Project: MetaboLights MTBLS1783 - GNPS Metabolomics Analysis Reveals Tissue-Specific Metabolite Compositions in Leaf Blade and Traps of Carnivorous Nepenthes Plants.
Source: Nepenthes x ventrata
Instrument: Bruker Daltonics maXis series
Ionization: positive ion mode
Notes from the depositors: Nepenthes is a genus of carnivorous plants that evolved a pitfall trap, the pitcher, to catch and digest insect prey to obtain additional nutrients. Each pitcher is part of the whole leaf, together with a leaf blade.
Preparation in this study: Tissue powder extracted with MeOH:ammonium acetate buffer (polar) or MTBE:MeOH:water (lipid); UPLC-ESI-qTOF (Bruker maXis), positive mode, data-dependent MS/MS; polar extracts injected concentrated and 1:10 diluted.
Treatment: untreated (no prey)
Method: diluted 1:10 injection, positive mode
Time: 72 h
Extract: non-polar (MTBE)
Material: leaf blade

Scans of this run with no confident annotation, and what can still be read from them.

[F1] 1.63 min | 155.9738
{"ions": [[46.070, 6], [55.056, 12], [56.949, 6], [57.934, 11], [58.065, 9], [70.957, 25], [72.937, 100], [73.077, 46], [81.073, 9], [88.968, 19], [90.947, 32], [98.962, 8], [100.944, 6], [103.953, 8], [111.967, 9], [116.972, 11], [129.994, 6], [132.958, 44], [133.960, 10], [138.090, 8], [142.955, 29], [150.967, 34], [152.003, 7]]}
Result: Reads as inorganic or metal-containing ion.

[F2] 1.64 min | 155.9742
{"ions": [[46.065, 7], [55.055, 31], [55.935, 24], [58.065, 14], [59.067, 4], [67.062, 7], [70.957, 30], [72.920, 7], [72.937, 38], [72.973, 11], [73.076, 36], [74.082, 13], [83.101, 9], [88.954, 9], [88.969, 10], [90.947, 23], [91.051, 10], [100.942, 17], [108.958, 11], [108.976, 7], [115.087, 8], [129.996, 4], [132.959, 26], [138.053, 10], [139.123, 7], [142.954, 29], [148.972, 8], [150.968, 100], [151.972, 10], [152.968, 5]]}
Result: Reads as inorganic or metal-containing ion.

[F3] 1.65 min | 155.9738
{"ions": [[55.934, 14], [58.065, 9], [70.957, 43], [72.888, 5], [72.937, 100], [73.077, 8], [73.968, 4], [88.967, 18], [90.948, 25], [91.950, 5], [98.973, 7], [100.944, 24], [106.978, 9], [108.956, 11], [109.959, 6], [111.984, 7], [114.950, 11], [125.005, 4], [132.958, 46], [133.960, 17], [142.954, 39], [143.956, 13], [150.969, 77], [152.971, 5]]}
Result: Reads as inorganic or metal-containing ion.
